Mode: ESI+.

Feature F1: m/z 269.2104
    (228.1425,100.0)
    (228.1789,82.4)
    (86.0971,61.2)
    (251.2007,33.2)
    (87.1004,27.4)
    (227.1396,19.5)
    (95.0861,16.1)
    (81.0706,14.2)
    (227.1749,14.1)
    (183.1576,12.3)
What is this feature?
Precursor loses H2O to 251.2007. Small ions: 95.0861 C7H11+, 81.0706 C6H9+. tR 388 s.

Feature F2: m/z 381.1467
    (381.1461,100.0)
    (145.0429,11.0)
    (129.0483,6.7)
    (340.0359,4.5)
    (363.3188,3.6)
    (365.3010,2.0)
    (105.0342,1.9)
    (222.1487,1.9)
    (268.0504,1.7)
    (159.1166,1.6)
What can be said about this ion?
Small ions: 159.1166 C12H15+. tR 386 s.

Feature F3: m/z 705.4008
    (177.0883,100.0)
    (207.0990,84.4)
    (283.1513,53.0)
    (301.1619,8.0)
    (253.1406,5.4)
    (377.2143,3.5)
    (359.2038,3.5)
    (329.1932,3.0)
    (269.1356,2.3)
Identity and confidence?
Ranked ion formulas (unconfirmed): C33H62NaO14+ (score 0.09, explains 100%); C40H58NaO9+ (score 0.09, explains 100%). tR 376 s.

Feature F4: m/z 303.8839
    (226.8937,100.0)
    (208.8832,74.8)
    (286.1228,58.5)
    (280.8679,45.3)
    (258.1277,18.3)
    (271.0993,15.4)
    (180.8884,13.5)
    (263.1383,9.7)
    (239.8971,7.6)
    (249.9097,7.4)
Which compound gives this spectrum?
Reads as inorganic or metal-containing ion. tR 389 s.

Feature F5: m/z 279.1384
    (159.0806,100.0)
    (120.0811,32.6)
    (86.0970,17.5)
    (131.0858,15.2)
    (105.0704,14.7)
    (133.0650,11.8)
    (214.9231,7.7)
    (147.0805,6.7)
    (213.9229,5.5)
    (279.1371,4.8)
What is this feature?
Small ions: 131.0858 C10H11+, 120.0811 C8H10N+, 105.0704 C8H9+, 86.0970 C5H12N+. tR 375 s.

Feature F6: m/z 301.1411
    (247.2421,100.0)
    (97.1017,87.4) C7H13+
    (265.2527,84.4)
    (83.0862,75.2) C6H11+
    (135.1171,75.2) C10H15+ loss of C6H7NaO4
    (95.0861,74.8) C7H11+
    (149.1328,73.3) C11H17+ loss of C5H5NaO4
    (81.0705,72.7) C6H9+
    (121.1015,63.7) C9H13+ loss of C7H9NaO4
    (85.1018,59.0) C6H13+
Annotation?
Ion formula probably C16H22NaO4+. A better scan would help confirm this. tR 403 s.

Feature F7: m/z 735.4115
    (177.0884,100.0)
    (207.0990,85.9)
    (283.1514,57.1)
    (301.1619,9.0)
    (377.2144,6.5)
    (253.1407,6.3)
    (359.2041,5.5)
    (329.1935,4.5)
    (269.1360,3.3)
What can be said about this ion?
Ranked ion formulas (unconfirmed): C41H60NaO10+ (score 0.11, explains 100%). tR 378 s.

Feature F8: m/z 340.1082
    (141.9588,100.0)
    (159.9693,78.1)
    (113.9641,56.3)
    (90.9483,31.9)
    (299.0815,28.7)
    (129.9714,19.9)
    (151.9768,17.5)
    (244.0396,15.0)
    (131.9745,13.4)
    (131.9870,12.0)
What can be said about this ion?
Likely iron adduct ion: FeC14H24N2O4+. tR 375 s.

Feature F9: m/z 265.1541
    (120.0811,100.0) C8H10N+ loss of C6H11NO3
    (226.0436,28.6)
    (224.0645,18.4)
    (149.0234,16.7) C8H5O3+ loss of C6H16N2
    (265.1540,11.3) precursor
    (166.0865,9.0) C9H12NO2+ loss of C5H9NO
    (225.0426,6.3)
    (228.0218,5.7)
    (219.1494,4.2) C13H19N2O+ loss of CH2O2
    (224.1730,2.8)
What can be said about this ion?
Ion formula probably C14H21N2O3+. Likely class: Carboxylic acids and derivatives. tR 383 s.
Chance of each structure for C14H20N2O3 [M+H]+: Phenylalanylvaline, CC(C)C(NC(=O)C(N)Cc1ccccc1)C(=O)O (0.11); none of these (0.89)

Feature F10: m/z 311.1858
    (209.1174,100.0) C12H17O3+ loss of C5H10O2
    (237.1123,85.4) C13H17O4+ loss of C4H10O
    (255.1228,16.1) C13H19O5+ loss of C4H8
    (293.1750,9.1) C17H25O4+ loss of H2O
    (311.1857,8.7) precursor
    (153.0548,7.9) C8H9O3+ loss of C9H18O2
    (265.1800,5.9) C16H25O3+ loss of CH2O2
    (152.1072,5.0)
    (181.0497,4.6) C9H9O4+ loss of C8H18O
    (111.0445,4.4) C6H7O2+
What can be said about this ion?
Likely formula C17H26O5 ([M+H]+, ion C17H27O5+). tR 374 s.

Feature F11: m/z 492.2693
    (333.1811,100.0) C14H31NaO5P+ loss of C7H13NO3
    (243.1494,23.1)
    (289.1544,23.1) C12H27NaO4P+
    (275.1390,22.6) C11H25NaO4P+
    (229.1338,19.1)
    (287.1756,19.1) C13H29NaO3P+
    (174.0913,16.2) C11H12NO+
    (86.0971,14.2) C5H12N+
    (299.1960,11.8)
    (303.1346,10.4) C12H25NaO5P+ loss of C9H19NO3
Annotation?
Ion formula probably C21H44NNaO8P+. This ion alone may not settle the call. tR 369 s.

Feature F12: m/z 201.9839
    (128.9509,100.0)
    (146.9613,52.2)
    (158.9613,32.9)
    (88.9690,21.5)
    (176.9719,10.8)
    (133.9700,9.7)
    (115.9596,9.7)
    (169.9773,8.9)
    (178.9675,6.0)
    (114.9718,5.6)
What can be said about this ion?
Reads as inorganic or metal-containing ion. tR 378 s.

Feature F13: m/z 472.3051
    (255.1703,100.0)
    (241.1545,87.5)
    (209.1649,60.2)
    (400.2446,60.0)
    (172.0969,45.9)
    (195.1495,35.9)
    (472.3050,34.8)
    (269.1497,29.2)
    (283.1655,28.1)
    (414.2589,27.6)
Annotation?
Small ions: 172.0969 C8H14NO3+. tR 377 s.

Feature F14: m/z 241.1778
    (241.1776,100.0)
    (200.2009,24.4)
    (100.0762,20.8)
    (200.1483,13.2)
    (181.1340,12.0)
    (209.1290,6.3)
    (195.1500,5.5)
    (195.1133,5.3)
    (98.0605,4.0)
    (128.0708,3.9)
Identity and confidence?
No annotation. tR 384 s.

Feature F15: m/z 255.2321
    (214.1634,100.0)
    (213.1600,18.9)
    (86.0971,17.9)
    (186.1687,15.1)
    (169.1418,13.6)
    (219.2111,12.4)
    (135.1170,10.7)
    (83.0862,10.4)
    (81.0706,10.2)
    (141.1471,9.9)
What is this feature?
Precursor loses 2 H2O to 219.2111. Small ions: 83.0862 C6H11+, 81.0706 C6H9+. tR 395 s.

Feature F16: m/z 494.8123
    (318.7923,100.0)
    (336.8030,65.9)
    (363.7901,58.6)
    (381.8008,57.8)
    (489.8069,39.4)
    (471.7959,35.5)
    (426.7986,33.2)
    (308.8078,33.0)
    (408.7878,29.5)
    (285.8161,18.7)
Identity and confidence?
Reads as inorganic or metal-containing ion. tR 428 s.

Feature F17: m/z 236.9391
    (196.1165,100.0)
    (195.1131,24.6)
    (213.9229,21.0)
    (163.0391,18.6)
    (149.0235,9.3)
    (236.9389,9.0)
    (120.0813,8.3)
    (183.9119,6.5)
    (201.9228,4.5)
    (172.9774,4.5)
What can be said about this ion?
Reads as inorganic or metal-containing ion. A better scan would help confirm this. tR 379 s.

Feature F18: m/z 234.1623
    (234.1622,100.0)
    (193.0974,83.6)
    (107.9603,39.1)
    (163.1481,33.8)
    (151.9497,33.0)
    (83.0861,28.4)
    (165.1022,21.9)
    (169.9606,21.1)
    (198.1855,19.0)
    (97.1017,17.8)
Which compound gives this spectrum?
Precursor loses HCl to 198.1855. Small ions: 163.1481 C12H19+, 97.1017 C7H13+, 83.0861 C6H11+. tR 380 s.

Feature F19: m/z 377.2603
    (159.1170,100.0) C12H15+
    (317.2265,27.0) C24H29+ loss of CH4N2O
    (219.1493,10.2) C13H19N2O+ loss of C12H14
    (377.2635,6.7) precursor
    (131.0856,4.0) C10H11+
    (80.9484,3.4)
    (302.2036,3.2)
    (177.0893,2.9)
    (117.0702,2.6)
Which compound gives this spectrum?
Ion formula probably C25H33N2O+. tR 400 s.
Chance of each structure for C25H32N2O [M+H]+: 1,3-bis[2-(3-prop-1-en-2-ylphenyl)propan-2-yl]urea, C=C(C)c1cccc(C(C)(C)NC(=O)NC(C)(C)c2cccc(C(=C)C)c2)c1 (0.39); none of these (0.61)

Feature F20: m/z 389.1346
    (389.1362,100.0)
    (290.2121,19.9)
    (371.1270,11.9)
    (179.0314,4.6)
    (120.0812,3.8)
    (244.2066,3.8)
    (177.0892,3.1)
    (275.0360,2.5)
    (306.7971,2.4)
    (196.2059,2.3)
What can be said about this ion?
Small ions: 120.0812 C8H10N+. tR 380 s.

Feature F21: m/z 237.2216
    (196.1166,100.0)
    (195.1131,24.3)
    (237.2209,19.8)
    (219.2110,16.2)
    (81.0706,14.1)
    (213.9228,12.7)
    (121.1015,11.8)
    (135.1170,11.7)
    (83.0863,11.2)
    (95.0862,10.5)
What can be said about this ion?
Composition C16H29O+; not identified further. Some main peaks are unassigned, so the spectrum may be mixed. tR 389 s.

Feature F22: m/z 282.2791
    (282.2791,100.0) precursor
    (97.1017,52.5) C7H13+ loss of C11H23NO
    (83.0862,48.2) C6H11+ loss of C12H25NO
    (247.2421,42.3) C18H31+ loss of H2O + NH3
    (265.2526,35.5) C18H33O+ loss of NH3
    (95.0861,34.9) C7H11+ loss of C11H25NO
    (135.1170,29.9) C10H15+ loss of C8H21NO
    (81.0705,27.3) C6H9+
    (111.1172,26.4) C8H15+ loss of C10H21NO
    (121.1015,24.1) C9H13+ loss of C9H23NO
What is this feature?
Tentatively the lipid FA 18:1 amide (C18H35NO, [M+H]+). tR 431 s.

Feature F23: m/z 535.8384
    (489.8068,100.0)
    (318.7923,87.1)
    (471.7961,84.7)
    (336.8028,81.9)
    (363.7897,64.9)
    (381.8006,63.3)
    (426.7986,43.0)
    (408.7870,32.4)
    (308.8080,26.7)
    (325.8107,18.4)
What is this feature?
Reads as inorganic or metal-containing ion. tR 379 s.

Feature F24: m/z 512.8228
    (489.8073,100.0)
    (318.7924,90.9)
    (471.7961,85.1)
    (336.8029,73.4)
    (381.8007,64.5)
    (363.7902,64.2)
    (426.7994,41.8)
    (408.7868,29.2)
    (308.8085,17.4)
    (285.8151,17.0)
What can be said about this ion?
Reads as inorganic or metal-containing ion. tR 419 s.

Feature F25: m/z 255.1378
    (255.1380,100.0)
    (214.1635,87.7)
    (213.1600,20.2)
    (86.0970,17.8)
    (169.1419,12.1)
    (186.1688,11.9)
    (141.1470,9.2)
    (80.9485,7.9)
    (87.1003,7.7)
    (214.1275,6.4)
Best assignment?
Small ions: 86.0970 C5H12N+. tR 416 s.

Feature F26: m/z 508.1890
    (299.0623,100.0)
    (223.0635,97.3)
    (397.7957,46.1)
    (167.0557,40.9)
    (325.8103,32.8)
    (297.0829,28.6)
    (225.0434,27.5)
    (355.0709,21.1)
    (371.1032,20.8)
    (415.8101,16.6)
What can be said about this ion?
Reads as siloxane background ion. tR 413 s.

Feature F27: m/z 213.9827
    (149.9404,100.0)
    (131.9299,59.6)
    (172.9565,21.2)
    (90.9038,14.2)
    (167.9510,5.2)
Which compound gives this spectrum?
Reads as inorganic or metal-containing ion. tR 424 s.

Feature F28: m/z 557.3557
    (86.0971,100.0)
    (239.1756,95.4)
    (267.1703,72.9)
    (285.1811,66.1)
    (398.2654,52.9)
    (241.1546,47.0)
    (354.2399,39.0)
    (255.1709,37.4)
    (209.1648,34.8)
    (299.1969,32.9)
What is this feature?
Small ions: 86.0971 C5H12N+. Ranked ion formulas (unconfirmed): C27H49N4O8+ (score 0.10, explains 100%). tR 370 s.

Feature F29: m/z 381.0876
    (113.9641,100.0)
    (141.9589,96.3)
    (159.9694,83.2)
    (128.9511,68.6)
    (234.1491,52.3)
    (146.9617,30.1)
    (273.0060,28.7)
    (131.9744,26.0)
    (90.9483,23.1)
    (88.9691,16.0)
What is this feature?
Likely iron adduct ion: FeC16H23NO6+. tR 372 s.

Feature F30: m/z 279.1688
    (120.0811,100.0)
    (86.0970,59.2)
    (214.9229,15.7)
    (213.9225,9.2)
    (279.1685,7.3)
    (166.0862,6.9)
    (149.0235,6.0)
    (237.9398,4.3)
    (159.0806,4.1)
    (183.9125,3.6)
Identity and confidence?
Small ions: 120.0811 C8H10N+, 86.0970 C5H12N+. tR 386 s.

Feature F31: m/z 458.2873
    (241.1548,100.0) C12H21N2O3+
    (195.1495,56.9) C11H19N2O+
    (299.1969,49.1) C15H27N2O4+ loss of C7H13NO3
    (400.2447,45.5) C19H34N3O6+ loss of C3H6O
    (269.1498,37.2) C13H21N2O4+ loss of C9H19NO3
    (251.1392,29.2) C13H19N2O3+
    (172.0970,26.5) C8H14NO3+
    (255.1705,26.1) C13H23N2O3+
    (223.1444,22.5) C12H19N2O2+
    (86.0971,19.6) C5H12N+
Which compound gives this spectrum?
Likely formula C22H39N3O7 ([M+H]+, ion C22H40N3O7+). A better scan would help confirm this. tR 368 s.

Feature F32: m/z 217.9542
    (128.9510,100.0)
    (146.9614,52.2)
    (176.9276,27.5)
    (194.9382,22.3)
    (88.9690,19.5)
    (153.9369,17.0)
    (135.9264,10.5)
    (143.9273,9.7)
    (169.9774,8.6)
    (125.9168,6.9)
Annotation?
Reads as inorganic or metal-containing ion. tR 375 s.

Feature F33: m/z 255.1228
    (209.1174,100.0) C12H17O3+ loss of CH2O2
    (237.1122,34.3) C13H17O4+ loss of H2O
    (214.1512,33.1)
    (214.1645,28.1)
    (153.0547,14.6) C8H9O3+ loss of C5H10O2
    (199.0966,9.4) C10H15O4+ loss of C3H4O
    (86.0970,8.5)
    (191.1067,7.8) C12H15O2+ loss of CH2O2 + H2O
    (111.0444,7.0) C6H7O2+ loss of C7H12O3
    (186.1687,6.5)
Best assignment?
Likely formula C13H18O5 ([M+H]+, ion C13H19O5+). tR 367 s.

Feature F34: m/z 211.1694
    (211.1691,100.0) precursor
    (155.1067,23.8) C9H15O2+ loss of C4H8
    (86.0970,2.1)
    (139.0754,2.1) C8H11O2+ loss of C5H12
    (183.1493,1.9)
    (165.1023,1.2)
    (113.9640,0.7)
    (138.1278,0.7)
    (114.0917,0.6)
    (149.9561,0.6)
Annotation?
Likely formula C13H22O2 ([M+H]+, ion C13H23O2+). tR 370 s.

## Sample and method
Acquired on: Q Exactive
This injection: run type: medium control; method: native ESI with post-column iron addition; medium: iron-supplemented medium; extract: PPL SPE, not acidified
Project: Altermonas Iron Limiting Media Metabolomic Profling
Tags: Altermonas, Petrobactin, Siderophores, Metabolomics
